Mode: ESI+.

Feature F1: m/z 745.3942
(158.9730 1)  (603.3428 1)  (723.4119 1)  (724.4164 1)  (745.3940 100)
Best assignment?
Tentative composition C43H54N4NaO6+. Another ion of the same compound would help confirm this. Eluted at 362 s.

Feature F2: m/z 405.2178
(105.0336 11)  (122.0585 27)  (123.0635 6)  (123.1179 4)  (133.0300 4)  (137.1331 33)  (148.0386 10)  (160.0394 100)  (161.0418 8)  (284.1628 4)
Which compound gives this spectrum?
C25H29N2O3+; most likely C25H28N2O3 as [M+H]+. No structure assigned. A better scan would help confirm this. Eluted at 376 s.
Assigned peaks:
  105.0336 = C7H5O+
  137.1331 = C10H17+
  148.0386 = C8H6NO2+
  160.0394 = C9H6NO2+

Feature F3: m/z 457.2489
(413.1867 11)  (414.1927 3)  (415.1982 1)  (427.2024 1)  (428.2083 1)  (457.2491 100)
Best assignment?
Ion formula C29H33N2O3+; adduct and structure open. Likely class: Benzopyrans. Eluted at 366 s.
Structure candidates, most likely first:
  CCN(CC)c1ccc2c(-c3ccccc3C(=O)OC)c3ccc(=[N+](CC)CC)cc-3oc2c1 as [M]+ (26%)
  CCN(CC)c1ccc2c(c1)Oc1cc(N(CC)CC)ccc1C21OC(=O)c2cc(C)ccc21 as [M+H]+ (4%)
  none of these (70%)
Assigned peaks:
  413.1867 = C26H25N2O3+ (C3H8 lost)
  427.2024 = C27H27N2O3+ (C2H6 lost)
  457.2491 = precursor

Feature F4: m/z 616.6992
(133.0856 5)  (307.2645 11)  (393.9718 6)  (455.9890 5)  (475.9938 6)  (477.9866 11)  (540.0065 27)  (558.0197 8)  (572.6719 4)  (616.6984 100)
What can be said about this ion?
By mass alone: 133.0856 C6H13O3+. Often a marker: 133.0856 (polyethylene glycol unit); isomers are possible. Eluted at 394 s.

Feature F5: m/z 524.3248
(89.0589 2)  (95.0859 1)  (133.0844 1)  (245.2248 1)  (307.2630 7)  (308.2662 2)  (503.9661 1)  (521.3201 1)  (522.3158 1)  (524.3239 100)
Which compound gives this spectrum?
By mass alone: 95.0859 C7H11+. Eluted at 405 s.

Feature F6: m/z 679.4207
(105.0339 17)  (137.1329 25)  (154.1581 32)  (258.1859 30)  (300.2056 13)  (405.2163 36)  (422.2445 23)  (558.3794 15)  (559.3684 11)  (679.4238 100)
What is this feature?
C42H55N4O4+; most likely C42H54N4O4 as [M+H]+. No structure assigned. Eluted at 386 s.
Assigned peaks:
  105.0339 = C7H5O+
  137.1329 = C10H17+
  154.1581 = C10H20N+
  300.2056 = C18H26N3O+
  405.2163 = C25H29N2O3+
  558.3794 = C36H50N2O3+•
  559.3684 = C39H47N2O+
  679.4238 = precursor

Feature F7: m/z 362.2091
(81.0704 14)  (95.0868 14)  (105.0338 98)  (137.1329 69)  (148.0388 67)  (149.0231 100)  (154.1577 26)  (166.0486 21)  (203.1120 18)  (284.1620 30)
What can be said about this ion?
Losses from the precursor: C6H6 to 284.1620. Formula candidates: C17H33NO5P+ (score 0.52, explains 55%). If right, neutral C17H32NO5P, [M+H]+. Under C17H33NO5P+: fragments: 284.1620 C11H27NO5P+, 148.0388 C8H6NO2+, 137.1329 C10H17+, 105.0338 C7H5O+, 81.0704 C6H9+. Eluted at 361 s.

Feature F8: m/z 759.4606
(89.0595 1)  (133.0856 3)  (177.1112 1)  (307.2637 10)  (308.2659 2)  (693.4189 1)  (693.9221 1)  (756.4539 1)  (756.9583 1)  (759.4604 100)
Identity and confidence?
By mass alone: 133.0856 C6H13O3+, 89.0595 C4H9O2+. Often a marker: 133.0856 (polyethylene glycol unit); isomers are possible. Eluted at 393 s.

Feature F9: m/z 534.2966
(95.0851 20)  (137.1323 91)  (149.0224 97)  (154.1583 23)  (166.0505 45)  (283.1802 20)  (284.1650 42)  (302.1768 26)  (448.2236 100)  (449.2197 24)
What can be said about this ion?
By mass alone: 154.1583 C10H20N+, 137.1323 C10H17+, 95.0851 C7H11+. Eluted at 371 s.

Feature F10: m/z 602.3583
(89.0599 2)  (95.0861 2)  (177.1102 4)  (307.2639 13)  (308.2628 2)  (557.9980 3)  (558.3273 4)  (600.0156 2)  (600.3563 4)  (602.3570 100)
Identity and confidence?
By mass alone: 89.0599 C4H9O2+. Often a marker: 89.0599 (polyethylene glycol unit); isomers are possible. Eluted at 394 s.

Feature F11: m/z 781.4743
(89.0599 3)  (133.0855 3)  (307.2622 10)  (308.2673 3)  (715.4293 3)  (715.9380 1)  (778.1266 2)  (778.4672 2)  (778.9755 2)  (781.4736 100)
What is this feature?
Tentative composition C42H69O13+. A better scan would help confirm this. Eluted at 393 s.

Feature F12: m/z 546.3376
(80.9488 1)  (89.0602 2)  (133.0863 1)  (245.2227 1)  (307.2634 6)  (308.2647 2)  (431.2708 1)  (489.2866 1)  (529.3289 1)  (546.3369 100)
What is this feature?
By mass alone: 133.0863 C6H13O3+, 89.0602 C4H9O2+. Often a marker: 133.0863 (polyethylene glycol unit), 89.0602 (polyethylene glycol unit); isomers are possible. Eluted at 406 s.

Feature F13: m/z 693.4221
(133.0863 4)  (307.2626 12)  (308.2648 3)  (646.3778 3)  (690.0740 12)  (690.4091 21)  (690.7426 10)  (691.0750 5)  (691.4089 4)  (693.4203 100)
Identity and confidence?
By mass alone: 133.0863 C6H13O3+. Often a marker: 133.0863 (polyethylene glycol unit); isomers are possible. Eluted at 392 s.

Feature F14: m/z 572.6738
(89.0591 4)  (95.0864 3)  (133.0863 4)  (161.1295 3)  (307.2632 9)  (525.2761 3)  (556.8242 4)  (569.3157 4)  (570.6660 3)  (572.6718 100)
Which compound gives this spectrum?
By mass alone: 133.0863 C6H13O3+, 89.0591 C4H9O2+. Often a marker: 133.0863 (polyethylene glycol unit), 89.0591 (polyethylene glycol unit); isomers are possible. Eluted at 393 s.

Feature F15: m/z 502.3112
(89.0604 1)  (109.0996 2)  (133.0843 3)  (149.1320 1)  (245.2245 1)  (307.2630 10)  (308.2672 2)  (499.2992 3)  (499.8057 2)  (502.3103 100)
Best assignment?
By mass alone: 149.1320 C11H17+. Eluted at 406 s.

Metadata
Source given for the study: Marine Sediment
Acquired on: impact
Method: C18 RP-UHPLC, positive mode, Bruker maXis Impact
Material: marine reef sediment
Extract: 50% methanol
Data set: SEED Sediment Samples Dec 2018
